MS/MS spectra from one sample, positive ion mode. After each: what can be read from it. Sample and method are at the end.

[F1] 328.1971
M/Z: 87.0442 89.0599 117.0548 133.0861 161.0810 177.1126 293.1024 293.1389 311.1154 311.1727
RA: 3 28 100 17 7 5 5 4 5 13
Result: Tentatively COC(=O)COCCOCCOCCOCCOCCO or a related isomer (C13H26O8, [M+NH4]+). Retention 211 s.
Structure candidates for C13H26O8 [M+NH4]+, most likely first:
COC(=O)COCCOCCOCCOCCOCCO, p=0.24
other, p=0.76
Peak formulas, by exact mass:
177.1126 C8H17O4+ loss of C5H13NO4
161.0810 C7H13O4+ loss of C6H17NO4
133.0861 C6H13O3+ loss of C7H17NO5
117.0548 C5H9O3+
89.0599 C4H9O2+

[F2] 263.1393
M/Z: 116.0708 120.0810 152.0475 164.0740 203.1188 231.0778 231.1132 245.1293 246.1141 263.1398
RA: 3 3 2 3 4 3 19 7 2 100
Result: Ion C14H19N2O3+, likely [M+H]+ of C14H18N2O3; structure open. Retention 188 s.
Peak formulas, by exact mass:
263.1398 C14H19N2O3+ precursor
245.1293 C14H17N2O2+ loss of H2O
231.1132 C13H15N2O2+ loss of CH4O
203.1188 C12H15N2O+ loss of C2H4O2
152.0475 C8H8O3+•
120.0810 C8H10N+ loss of C6H9NO3
116.0708 C5H10NO2+ loss of C9H9NO

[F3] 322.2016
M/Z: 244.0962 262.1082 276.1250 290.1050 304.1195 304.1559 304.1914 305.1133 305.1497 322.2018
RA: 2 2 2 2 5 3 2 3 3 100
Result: Best ion formula, uncertain: C18H28NO4+. Retention 201 s.

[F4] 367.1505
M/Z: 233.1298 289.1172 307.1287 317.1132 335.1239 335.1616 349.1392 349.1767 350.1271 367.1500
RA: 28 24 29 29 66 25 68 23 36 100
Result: Composition C17H23N2O7+; not identified further. This scan alone may not settle the call. Retention 213 s.
Peak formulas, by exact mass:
367.1500 C17H23N2O7+ precursor
349.1392 C17H21N2O6+ loss of H2O
335.1239 C16H19N2O6+ loss of CH4O
317.1132 C16H17N2O5+ loss of CH6O2
307.1287 C15H19N2O5+ loss of C2H4O2

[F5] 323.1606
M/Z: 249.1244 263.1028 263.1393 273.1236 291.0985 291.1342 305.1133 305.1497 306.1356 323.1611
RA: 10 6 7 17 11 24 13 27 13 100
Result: Best ion formula, uncertain: C16H23N2O5+. Retention 196 s.
Peak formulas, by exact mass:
323.1611 C16H23N2O5+ precursor
305.1497 C16H21N2O4+ loss of H2O
291.1342 C15H19N2O4+ loss of CH4O
273.1236 C15H17N2O3+ loss of CH6O2
263.1393 C14H19N2O3+ loss of C2H4O2
263.1028 C13H15N2O4+ loss of C3H8O
249.1244 C13H17N2O3+ loss of C3H6O2

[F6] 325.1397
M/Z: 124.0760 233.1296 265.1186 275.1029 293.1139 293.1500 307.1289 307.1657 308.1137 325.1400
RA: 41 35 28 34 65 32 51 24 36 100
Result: Composition C15H21N2O6+; not identified further. This scan alone may not settle the call. Retention 208 s.
Peak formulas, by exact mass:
325.1400 C15H21N2O6+ precursor
308.1137 C15H18NO6+ loss of NH3
307.1289 C15H19N2O5+ loss of H2O
293.1139 C14H17N2O5+ loss of CH4O
275.1029 C14H15N2O4+ loss of CH6O2
265.1186 C13H17N2O4+ loss of C2H4O2
233.1296 C13H17N2O2+ loss of C2H4O4
124.0760 C7H10NO+

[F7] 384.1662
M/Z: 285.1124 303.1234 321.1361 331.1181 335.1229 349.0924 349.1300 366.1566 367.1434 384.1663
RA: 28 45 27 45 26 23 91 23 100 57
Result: Ion C18H26NO8+, likely [M+NH4]+ of C18H22O8; structure open. Retention 207 s.

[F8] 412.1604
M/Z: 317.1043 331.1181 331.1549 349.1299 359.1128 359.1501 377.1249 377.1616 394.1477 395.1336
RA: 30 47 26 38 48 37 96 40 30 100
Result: Ion C19H26NO9+, likely [M+NH4]+ of C19H22O9; structure open. Retention 218 s.
Peak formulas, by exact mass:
395.1336 C19H23O9+ loss of NH3
359.1128 C19H19O7+ loss of 2 H2O + NH3
331.1181 C18H19O6+ loss of CH7NO3

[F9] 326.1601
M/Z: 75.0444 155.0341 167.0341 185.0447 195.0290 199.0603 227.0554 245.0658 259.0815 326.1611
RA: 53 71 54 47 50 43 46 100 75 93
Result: Best ion formula, uncertain: C16H24NO6+. Retention 200 s.
Peak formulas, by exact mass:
326.1611 C16H24NO6+ precursor
227.0554 C10H11O6+ loss of C6H13N
199.0603 C9H11O5+ loss of C7H13NO
195.0290 C9H7O5+ loss of C7H17NO
185.0447 C8H9O5+ loss of C8H15NO
167.0341 C8H7O4+ loss of C8H17NO2
155.0341 C7H7O4+ loss of C9H17NO2
75.0444 C3H7O2+

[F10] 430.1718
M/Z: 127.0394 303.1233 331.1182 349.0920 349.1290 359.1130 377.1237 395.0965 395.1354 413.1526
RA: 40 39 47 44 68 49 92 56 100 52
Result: Ion C19H28NO10+, likely [M+NH4]+ of C19H24O10; structure open. Retention 183 s.
Peak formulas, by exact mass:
377.1237 C19H21O8+ loss of 2 H2O + NH3
359.1130 C19H19O7+ loss of H9NO3
349.1290 C18H21O7+ loss of CH7NO3
349.0920 C17H17O8+ loss of C2H11NO2
331.1182 C18H19O6+ loss of CH9NO4
303.1233 C17H19O5+ loss of C2H9NO5
127.0394 C6H7O3+

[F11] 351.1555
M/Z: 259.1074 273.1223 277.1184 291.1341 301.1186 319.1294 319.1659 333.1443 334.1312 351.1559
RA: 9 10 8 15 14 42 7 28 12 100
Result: Best ion formula, uncertain: C17H23N2O6+. The call may need more than this one scan. Retention 219 s.
Peak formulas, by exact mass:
351.1559 C17H23N2O6+ precursor
333.1443 C17H21N2O5+ loss of H2O
319.1294 C16H19N2O5+ loss of CH4O
301.1186 C16H17N2O4+ loss of CH6O2
291.1341 C15H19N2O4+ loss of C2H4O2
277.1184 C14H17N2O4+ loss of C3H6O2
259.1074 C14H15N2O3+ loss of C3H8O3

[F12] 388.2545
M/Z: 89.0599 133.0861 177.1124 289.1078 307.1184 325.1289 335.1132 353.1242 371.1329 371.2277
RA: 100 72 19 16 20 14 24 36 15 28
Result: Tentatively Octaethylene glycol, OCCOCCOCCOCCOCCOCCOCCOCCO (C16H34O9, [M+NH4]+). Retention 210 s.
Structure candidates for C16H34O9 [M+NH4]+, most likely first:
Octaethylene glycol, OCCOCCOCCOCCOCCOCCOCCOCCO, p=0.59
other, p=0.41
Peak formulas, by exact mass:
371.2277 C16H35O9+ loss of NH3
177.1124 C8H17O4+
133.0861 C6H13O3+
89.0599 C4H9O2+

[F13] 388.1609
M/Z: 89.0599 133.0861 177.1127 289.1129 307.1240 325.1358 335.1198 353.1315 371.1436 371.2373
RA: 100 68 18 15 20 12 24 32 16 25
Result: Ion C17H26NO9+, likely [M+NH4]+ of C17H22O9; structure open. This scan alone may not settle the call. Retention 192 s.
Peak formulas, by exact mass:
177.1127 C8H17O4+
133.0861 C6H13O3+
89.0599 C4H9O2+

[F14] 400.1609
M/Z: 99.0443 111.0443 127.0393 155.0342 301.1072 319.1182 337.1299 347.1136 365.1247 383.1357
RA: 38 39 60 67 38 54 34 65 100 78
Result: Ion C18H26NO9+, likely [M+NH4]+ of C18H22O9; structure open. Retention 190 s.
Peak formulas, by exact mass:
347.1136 C18H19O7+ loss of 2 H2O + NH3
319.1182 C17H19O6+ loss of CH7NO3
301.1072 C17H17O5+ loss of CH9NO4
155.0342 C7H7O4+
127.0393 C6H7O3+
111.0443 C6H7O2+
99.0443 C5H7O2+

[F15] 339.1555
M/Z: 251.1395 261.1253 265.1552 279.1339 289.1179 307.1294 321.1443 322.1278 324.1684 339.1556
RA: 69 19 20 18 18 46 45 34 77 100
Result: Composition C16H23N2O6+; not identified further. This scan alone may not settle the call. Retention 212 s.
Peak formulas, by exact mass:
339.1556 C16H23N2O6+ precursor
321.1443 C16H21N2O5+ loss of H2O
307.1294 C15H19N2O5+ loss of CH4O
289.1179 C15H17N2O4+ loss of CH6O2
279.1339 C14H19N2O4+ loss of C2H4O2
265.1552 C14H21N2O3+ loss of C2H2O3
251.1395 C13H19N2O3+ loss of C3H4O3

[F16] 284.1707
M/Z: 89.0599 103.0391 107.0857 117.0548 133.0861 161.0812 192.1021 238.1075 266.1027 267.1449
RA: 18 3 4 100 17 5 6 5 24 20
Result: Tentatively COC(=O)COCCOCCOCCOCCO (C11H22O7, [M+NH4]+). Retention 185 s.
Structure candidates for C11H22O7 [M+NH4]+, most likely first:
COC(=O)COCCOCCOCCOCCO, p=0.68
other, p=0.32
Peak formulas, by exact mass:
267.1449 C11H23O7+ loss of NH3
133.0861 C6H13O3+ loss of C5H13NO4
117.0548 C5H9O3+ loss of C6H17NO4
89.0599 C4H9O2+ loss of C7H17NO5

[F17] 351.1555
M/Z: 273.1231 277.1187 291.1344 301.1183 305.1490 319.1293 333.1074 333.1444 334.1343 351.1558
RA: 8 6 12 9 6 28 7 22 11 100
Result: Best ion formula, uncertain: C17H23N2O6+. Retention 196 s.
Peak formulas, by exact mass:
351.1558 C17H23N2O6+ precursor
333.1444 C17H21N2O5+ loss of H2O
319.1293 C16H19N2O5+ loss of CH4O
305.1490 C16H21N2O4+ loss of CH2O2
301.1183 C16H17N2O4+ loss of CH6O2
291.1344 C15H19N2O4+ loss of C2H4O2
277.1187 C14H17N2O4+ loss of C3H6O2
273.1231 C15H17N2O3+ loss of C2H6O3

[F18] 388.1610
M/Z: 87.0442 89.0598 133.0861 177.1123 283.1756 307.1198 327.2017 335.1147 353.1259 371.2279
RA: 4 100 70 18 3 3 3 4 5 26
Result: Ion C17H26NO9+, likely [M+NH4]+ of C17H22O9; structure open. Retention 204 s.
Peak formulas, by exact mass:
177.1123 C8H17O4+
133.0861 C6H13O3+
89.0598 C4H9O2+
87.0442 C4H7O2+

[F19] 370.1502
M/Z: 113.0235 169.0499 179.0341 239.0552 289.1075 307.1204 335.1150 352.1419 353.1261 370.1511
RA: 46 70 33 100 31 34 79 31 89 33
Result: Composition C17H24NO8+; not identified further. This scan alone may not settle the call. Retention 188 s.
Peak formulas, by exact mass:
370.1511 C17H24NO8+ precursor
289.1075 C16H17O5+ loss of CH7NO3
239.0552 C11H11O6+ loss of C6H13NO2
179.0341 C9H7O4+ loss of C8H17NO4
169.0499 C8H9O4+
113.0235 C5H5O3+

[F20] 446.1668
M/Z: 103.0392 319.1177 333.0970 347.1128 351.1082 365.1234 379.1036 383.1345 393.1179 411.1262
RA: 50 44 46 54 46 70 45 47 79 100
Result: Best ion formula, uncertain: C19H28NO11+. Retention 216 s.
Peak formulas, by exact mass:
393.1179 C19H21O9+ loss of 2 H2O + NH3
383.1345 C18H23O9+ loss of CH5NO2
379.1036 C18H19O9+ loss of CH9NO2
365.1234 C18H21O8+ loss of CH7NO3
351.1082 C17H19O8+ loss of C2H9NO3
347.1128 C18H19O7+ loss of CH9NO4
333.0970 C17H17O7+ loss of C2H11NO4
319.1177 C17H19O6+ loss of C2H9NO5
103.0392 C4H7O3+

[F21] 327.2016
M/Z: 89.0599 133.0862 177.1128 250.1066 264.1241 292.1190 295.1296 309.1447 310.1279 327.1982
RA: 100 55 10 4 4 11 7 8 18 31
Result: Tentatively heptaethylene glycol, OCCOCCOCCOCCOCCOCCOCCO or a related isomer (C14H30O8, [M+H]+). Retention 189 s.
Structure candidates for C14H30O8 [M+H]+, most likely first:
heptaethylene glycol, OCCOCCOCCOCCOCCOCCOCCO, p=0.13
other, p=0.87
Peak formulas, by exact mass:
327.1982 C14H31O8+ precursor
177.1128 C8H17O4+ loss of C6H14O4
133.0862 C6H13O3+ loss of C8H18O5
89.0599 C4H9O2+

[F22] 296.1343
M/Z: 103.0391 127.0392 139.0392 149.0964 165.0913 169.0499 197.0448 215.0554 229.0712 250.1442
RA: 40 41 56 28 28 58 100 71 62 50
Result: Ion C11H22NO8+, likely [M+NH4]+ of C11H18O8; structure open. Retention 188 s.
Peak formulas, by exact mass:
229.0712 C10H13O6+ loss of CH9NO2
215.0554 C9H11O6+ loss of C2H11NO2
197.0448 C9H9O5+ loss of C2H13NO3
169.0499 C8H9O4+ loss of C3H13NO4
165.0913 C10H13O2+ loss of CH9NO6
149.0964 C10H13O+ loss of CH9NO7
139.0392 C7H7O3+ loss of C4H15NO5
127.0392 C6H7O3+ loss of C5H15NO5
103.0391 C4H7O3+ loss of C7H15NO5

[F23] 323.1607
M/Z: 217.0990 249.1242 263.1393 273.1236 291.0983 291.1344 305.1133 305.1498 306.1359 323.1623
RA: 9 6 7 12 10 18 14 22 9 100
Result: Best ion formula, uncertain: C16H23N2O5+. Retention 190 s.
Peak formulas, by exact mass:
323.1623 C16H23N2O5+ precursor
305.1498 C16H21N2O4+ loss of H2O
291.1344 C15H19N2O4+ loss of CH4O
273.1236 C15H17N2O3+ loss of CH6O2
263.1393 C14H19N2O3+ loss of C2H4O2
249.1242 C13H17N2O3+ loss of C3H6O2

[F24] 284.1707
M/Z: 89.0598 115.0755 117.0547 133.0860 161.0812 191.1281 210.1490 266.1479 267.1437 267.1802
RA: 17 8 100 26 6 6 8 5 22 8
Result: Tentatively COC(=O)COCCOCCOCCOCCO (C11H22O7, [M+NH4]+). Retention 198 s.
Structure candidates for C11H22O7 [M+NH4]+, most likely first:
COC(=O)COCCOCCOCCOCCO, p=0.66
other, p=0.34
Peak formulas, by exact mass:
267.1437 C11H23O7+ loss of NH3
191.1281 C9H19O4+ loss of C2H7NO3
133.0860 C6H13O3+ loss of C5H13NO4
117.0547 C5H9O3+ loss of C6H17NO4
115.0755 C6H11O2+ loss of C5H15NO5
89.0598 C4H9O2+ loss of C7H17NO5

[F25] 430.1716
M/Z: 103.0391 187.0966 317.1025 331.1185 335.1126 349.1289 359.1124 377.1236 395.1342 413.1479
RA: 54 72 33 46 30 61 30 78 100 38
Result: Ion C19H28NO10+, likely [M+NH4]+ of C19H24O10; structure open. Retention 203 s.
Peak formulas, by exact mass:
395.1342 C19H23O9+ loss of H2O + NH3
377.1236 C19H21O8+ loss of 2 H2O + NH3
359.1124 C19H19O7+ loss of H9NO3
349.1289 C18H21O7+ loss of CH7NO3
335.1126 C17H19O7+ loss of C2H9NO3
331.1185 C18H19O6+ loss of CH9NO4
317.1025 C17H17O6+ loss of C2H11NO4
187.0966 C9H15O4+
103.0391 C4H7O3+

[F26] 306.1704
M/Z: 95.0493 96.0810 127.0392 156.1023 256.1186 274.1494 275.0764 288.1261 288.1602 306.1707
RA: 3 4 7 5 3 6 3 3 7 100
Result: Best ion formula, uncertain: C17H24NO4+. Retention 189 s.

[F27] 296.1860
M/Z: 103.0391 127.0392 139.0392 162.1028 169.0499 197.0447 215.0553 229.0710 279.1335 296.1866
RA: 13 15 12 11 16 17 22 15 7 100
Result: Best ion formula, uncertain: C16H26NO4+. The call may need more than this one scan. Retention 184 s.
Peak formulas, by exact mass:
296.1866 C16H26NO4+ precursor
169.0499 C8H9O4+ loss of C8H17N
139.0392 C7H7O3+ loss of C9H19NO
127.0392 C6H7O3+ loss of C10H19NO
103.0391 C4H7O3+ loss of C12H19NO

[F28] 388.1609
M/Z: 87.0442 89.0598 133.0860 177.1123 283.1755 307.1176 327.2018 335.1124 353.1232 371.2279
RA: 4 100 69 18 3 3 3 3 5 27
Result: Ion C17H26NO9+, likely [M+NH4]+ of C17H22O9; structure open. Retention 198 s.
Peak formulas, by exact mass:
353.1232 C17H21O8+ loss of H2O + NH3
177.1123 C8H17O4+
133.0860 C6H13O3+
89.0598 C4H9O2+
87.0442 C4H7O2+

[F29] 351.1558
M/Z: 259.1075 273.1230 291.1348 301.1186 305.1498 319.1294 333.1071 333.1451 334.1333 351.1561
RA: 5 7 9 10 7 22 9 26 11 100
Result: Best ion formula, uncertain: C17H23N2O6+. Retention 183 s.
Peak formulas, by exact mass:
351.1561 C17H23N2O6+ precursor
333.1451 C17H21N2O5+ loss of H2O
319.1294 C16H19N2O5+ loss of CH4O
305.1498 C16H21N2O4+ loss of CH2O2
301.1186 C16H17N2O4+ loss of CH6O2
291.1348 C15H19N2O4+ loss of C2H4O2
273.1230 C15H17N2O3+ loss of C2H6O3
259.1075 C14H15N2O3+ loss of C3H8O3

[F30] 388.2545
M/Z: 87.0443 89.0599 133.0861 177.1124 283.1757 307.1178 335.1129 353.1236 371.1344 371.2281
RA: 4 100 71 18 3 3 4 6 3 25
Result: [M+NH4]+ of C16H34O9, probably Octaethylene glycol, OCCOCCOCCOCCOCCOCCOCCOCCO. Retention 204 s.
Structure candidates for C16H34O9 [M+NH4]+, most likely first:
Octaethylene glycol, OCCOCCOCCOCCOCCOCCOCCOCCO, p=0.89
other, p=0.11
Peak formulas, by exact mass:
371.2281 C16H35O9+ loss of NH3
177.1124 C8H17O4+ (piece *CCOCCOCCOCCO)
133.0861 C6H13O3+ (piece *CCOCCOCCO)
89.0599 C4H9O2+ (piece *CCOCCO)
87.0443 C4H7O2+

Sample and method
Source given for the study: Ocean Environmental Samples
Instrument: Q Exactive
This injection: method: Q Exactive; setting: ocean, CCE P2107 cruise
Project: 220420 CCEP2107JA EnvMetabOrbi
Tags: Ocean
MassIVE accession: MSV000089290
